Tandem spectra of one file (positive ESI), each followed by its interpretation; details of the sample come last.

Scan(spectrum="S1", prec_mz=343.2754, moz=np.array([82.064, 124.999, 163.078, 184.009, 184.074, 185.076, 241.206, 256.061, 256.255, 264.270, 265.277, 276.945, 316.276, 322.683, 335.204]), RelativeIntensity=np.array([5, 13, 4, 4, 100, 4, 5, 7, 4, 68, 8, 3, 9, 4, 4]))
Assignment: Ranked ion formulas (unconfirmed): C22H35N2O+ (score 0.56, explains 48%). Top candidate: [M+H]+ of C22H34N2O. Under C22H35N2O+: fragments: 184.074 C12H10NO+, 82.064 C5H8N+. Retention time: 7.4 min.

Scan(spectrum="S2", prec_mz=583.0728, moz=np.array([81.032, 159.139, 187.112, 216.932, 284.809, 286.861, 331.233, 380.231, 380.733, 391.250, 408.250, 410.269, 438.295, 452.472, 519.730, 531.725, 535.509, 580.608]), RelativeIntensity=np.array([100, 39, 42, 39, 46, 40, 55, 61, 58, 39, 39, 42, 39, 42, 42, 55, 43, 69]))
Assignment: Likely inorganic or metal-containing ion. A better scan would help confirm this. Confidence 0.76. Retention time: 8.8 min.

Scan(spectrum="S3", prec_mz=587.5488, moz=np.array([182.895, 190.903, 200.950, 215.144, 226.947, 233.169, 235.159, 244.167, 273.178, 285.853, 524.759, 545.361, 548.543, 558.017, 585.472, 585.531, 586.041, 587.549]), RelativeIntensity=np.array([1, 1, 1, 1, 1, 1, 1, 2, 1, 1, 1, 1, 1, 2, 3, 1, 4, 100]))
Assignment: Best ion formula, uncertain: C36H72N2NaO2+. This ion alone may not settle the call. Retention time: 8.8 min.

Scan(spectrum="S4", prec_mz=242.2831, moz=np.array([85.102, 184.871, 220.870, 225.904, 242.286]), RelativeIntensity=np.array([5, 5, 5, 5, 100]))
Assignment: Best ion formula, uncertain: C16H36N+. A better scan would help confirm this. Retention time: 8.4 min.

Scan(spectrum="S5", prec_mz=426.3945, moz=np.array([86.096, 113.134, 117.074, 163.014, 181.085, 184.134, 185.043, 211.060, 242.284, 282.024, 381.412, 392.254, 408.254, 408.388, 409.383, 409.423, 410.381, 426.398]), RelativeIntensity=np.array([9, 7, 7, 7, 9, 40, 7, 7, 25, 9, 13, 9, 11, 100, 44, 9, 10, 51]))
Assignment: Best ion formula, uncertain: C26H52NO3+. Retention time: 7.7 min.

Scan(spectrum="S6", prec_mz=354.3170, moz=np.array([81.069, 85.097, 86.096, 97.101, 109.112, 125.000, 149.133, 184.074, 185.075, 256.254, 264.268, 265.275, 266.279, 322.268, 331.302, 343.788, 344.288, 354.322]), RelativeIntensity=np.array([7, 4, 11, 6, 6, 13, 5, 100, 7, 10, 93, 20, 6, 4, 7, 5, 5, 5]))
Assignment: Fragments with one fitting formula: 149.133 C11H17+, 97.101 C7H13+, 86.096 C5H12N+. Retention time: 7.8 min.

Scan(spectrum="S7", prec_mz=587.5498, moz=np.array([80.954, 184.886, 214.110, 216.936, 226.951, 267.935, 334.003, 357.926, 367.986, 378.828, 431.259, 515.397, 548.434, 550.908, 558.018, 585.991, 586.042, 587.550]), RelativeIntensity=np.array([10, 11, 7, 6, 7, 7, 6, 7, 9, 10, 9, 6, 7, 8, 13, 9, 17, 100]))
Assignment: Best ion formula, uncertain: C36H72N2NaO2+. This ion alone may not settle the call. Retention time: 8.7 min.

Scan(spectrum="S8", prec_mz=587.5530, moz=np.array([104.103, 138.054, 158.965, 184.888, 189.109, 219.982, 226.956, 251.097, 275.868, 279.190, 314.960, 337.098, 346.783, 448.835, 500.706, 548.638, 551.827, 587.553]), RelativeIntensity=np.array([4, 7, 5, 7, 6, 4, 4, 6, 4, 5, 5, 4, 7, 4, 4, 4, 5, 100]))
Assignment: Best ion formula, uncertain: C36H72N2NaO2+. This ion alone may not settle the call. Retention time: 8.7 min.

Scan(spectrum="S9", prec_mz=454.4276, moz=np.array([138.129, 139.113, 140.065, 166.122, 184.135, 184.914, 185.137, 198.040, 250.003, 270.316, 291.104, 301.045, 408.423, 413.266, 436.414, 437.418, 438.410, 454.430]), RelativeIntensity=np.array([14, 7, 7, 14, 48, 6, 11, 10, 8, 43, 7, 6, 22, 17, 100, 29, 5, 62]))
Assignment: Ranked ion formulas (unconfirmed): C28H56NO3+ (score 0.90, explains 45%). Top candidate: [M+H]+ of C28H55NO3. Under C28H56NO3+: main product ions: 436.414 C28H54NO2+, 408.423 C27H54NO+, 270.316 C18H40N+, 184.135 C10H18NO2+, 166.122 C10H16NO+. Precursor loses H2O to 436.414, CH2O2 to 408.423. Retention time: 8.2 min.

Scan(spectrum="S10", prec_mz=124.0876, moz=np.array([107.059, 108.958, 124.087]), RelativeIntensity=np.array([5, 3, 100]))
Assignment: Best ion formula, uncertain: C6H10N3+. A better scan would help confirm this. Retention time: 7.9 min.

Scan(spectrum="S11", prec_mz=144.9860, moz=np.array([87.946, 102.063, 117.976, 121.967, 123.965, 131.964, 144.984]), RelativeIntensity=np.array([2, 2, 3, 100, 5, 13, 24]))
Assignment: Best ion formula, uncertain: C5H2N2NaS+. Much of the strong signal is not assigned to this ion. Retention time: 9.1 min.

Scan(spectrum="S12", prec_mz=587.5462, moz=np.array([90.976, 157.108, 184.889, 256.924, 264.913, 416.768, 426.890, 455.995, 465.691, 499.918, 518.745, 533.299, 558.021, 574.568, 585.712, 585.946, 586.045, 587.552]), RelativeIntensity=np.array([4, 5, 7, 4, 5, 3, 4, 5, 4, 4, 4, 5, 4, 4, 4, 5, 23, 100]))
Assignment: Best ion formula, uncertain: C36H72N2NaO2+. This ion alone may not settle the call. Retention time: 8.7 min.

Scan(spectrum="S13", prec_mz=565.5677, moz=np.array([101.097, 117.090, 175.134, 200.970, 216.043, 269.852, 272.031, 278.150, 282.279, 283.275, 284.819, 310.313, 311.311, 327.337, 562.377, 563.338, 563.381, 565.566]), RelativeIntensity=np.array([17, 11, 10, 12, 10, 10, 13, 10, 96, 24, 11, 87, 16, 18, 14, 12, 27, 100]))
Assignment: Best ion formula, uncertain: C36H73N2O2+. A better scan would help confirm this. Retention time: 8.7 min.

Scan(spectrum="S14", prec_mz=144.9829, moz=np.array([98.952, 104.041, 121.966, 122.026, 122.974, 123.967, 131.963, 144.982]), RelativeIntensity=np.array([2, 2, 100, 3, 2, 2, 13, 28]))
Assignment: Likely inorganic or metal-containing ion. Confidence 0.80. Retention time: 8.9 min.

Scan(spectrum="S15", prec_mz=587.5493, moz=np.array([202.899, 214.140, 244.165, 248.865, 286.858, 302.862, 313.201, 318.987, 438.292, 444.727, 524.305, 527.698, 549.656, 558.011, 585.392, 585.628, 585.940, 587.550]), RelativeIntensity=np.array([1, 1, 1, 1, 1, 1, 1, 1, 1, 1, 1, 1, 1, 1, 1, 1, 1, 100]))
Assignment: Best ion formula, uncertain: C36H72N2NaO2+. This ion alone may not settle the call. Retention time: 8.8 min.

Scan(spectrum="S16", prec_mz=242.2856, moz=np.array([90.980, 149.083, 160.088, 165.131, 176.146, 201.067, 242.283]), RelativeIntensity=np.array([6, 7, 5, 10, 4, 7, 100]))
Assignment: Best ion formula, uncertain: C16H36N+. Retention time: 8.7 min.

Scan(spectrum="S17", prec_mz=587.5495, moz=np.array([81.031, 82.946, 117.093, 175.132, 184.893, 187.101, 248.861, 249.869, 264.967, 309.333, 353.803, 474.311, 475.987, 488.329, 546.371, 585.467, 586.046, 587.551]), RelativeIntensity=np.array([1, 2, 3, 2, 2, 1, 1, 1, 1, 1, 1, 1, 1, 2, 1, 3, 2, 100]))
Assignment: Best ion formula, uncertain: C36H72N2NaO2+. This ion alone may not settle the call. Retention time: 8.8 min.

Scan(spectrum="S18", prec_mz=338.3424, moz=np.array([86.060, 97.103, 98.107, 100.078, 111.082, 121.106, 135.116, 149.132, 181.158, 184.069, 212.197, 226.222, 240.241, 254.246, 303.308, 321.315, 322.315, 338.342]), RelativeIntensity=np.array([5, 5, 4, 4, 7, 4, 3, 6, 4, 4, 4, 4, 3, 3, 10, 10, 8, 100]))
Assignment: The ion is C22H44NO+. Retention time: 8.3 min.

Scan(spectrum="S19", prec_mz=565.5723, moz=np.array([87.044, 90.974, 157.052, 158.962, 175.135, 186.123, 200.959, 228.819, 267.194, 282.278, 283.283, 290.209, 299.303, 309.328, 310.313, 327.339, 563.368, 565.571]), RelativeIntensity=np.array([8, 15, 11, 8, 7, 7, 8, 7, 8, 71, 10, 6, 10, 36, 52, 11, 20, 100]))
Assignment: [M+H]+ of C36H72N2O2; a weak lead is N-[2-(hexadecanoylamino)ethyl]octadecanamide, CCCCCCCCCCCCCCCCCC(=O)NCCNC(=O)CCCCCCCCCCCCCCC or something close to it. A better scan would help confirm this. Confidence 0.64. Retention time: 8.7 min.
Annotated peaks: 87.044 = C4H7O2+; 282.278 = C18H36NO+; 309.328 = C20H41N2+; 310.313 = C20H40NO+; 327.339 = C20H43N2O+; 565.571 = C36H73N2O2+ (precursor)
Candidates for C36H72N2O2 [M+H]+, with the chance of each: N-[2-(hexadecanoylamino)ethyl]octadecanamide, CCCCCCCCCCCCCCCCCC(=O)NCCNC(=O)CCCCCCCCCCCCCCC, p=0.64; none of these, p=0.36

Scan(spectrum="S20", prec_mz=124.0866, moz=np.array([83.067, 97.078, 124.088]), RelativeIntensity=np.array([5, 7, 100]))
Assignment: Best ion formula, uncertain: C6H10N3+. A better scan would help confirm this. Retention time: 7.6 min.

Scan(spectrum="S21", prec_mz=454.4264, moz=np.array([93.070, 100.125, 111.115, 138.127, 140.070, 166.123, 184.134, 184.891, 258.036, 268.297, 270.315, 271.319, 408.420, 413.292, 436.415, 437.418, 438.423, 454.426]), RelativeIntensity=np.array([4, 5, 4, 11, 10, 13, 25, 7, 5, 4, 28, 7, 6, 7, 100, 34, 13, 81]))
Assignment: [M+H]+ of C28H55NO3; a weak lead is 10-(octadecylamino)-10-oxodecanoic acid, CCCCCCCCCCCCCCCCCCNC(=O)CCCCCCCCC(=O)O or something close to it. Likely class: Fatty Acyls. Confidence 0.63. Retention time: 8.2 min.
Annotated peaks: 93.070 = C7H9+; 138.127 = C9H16N+; 140.070 = C7H10NO2+; 166.123 = C10H16NO+; 184.134 = C10H18NO2+; 270.315 = C18H40N+; 408.420 = C27H54NO+ (loss of CH2O2); 436.415 = C28H54NO2+ (loss of H2O); 454.426 = C28H56NO3+ (precursor)
Candidates for C28H55NO3 [M+H]+, with the chance of each: 10-(octadecylamino)-10-oxodecanoic acid, CCCCCCCCCCCCCCCCCCNC(=O)CCCCCCCCC(=O)O, p=0.63; none of these, p=0.37

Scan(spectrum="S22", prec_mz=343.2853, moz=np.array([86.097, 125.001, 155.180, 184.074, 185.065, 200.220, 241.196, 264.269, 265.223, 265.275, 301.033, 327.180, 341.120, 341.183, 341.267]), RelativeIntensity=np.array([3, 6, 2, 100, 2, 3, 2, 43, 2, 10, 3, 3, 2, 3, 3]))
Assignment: Ranked ion formulas (unconfirmed): C21H35N4+ (score 0.13, explains 53%). Retention time: 7.4 min.

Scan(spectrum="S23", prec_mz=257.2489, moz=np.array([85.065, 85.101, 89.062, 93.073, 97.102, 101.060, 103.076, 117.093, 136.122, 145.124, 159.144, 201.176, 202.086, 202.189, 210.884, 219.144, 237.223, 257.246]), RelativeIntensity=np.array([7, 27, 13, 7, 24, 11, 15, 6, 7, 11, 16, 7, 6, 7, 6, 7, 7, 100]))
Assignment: C16H33O2+; most likely C16H32O2 as [M+H]+. No structure assigned. Retention time: 7.5 min.

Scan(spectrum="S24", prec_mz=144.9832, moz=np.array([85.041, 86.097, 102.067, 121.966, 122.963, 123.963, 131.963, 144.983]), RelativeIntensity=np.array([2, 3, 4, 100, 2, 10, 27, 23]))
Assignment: Best ion formula, uncertain: C5H2N2NaS+. A better scan would help confirm this. Much of the strong signal is not assigned to this ion. Retention time: 8.7 min.

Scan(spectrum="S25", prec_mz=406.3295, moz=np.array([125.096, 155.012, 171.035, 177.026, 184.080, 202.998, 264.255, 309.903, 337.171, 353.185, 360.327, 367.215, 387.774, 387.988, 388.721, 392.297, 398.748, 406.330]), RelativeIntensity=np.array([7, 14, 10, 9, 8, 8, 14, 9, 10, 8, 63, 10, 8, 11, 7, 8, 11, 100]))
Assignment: The ion is C25H44NO3+. A better scan would help confirm this. Retention time: 7.6 min.

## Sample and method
Instrument: impact
Study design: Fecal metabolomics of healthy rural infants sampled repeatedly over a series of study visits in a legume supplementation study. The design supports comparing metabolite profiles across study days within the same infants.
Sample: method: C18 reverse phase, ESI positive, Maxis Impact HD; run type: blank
Title: Malawi Legume Study
Accession: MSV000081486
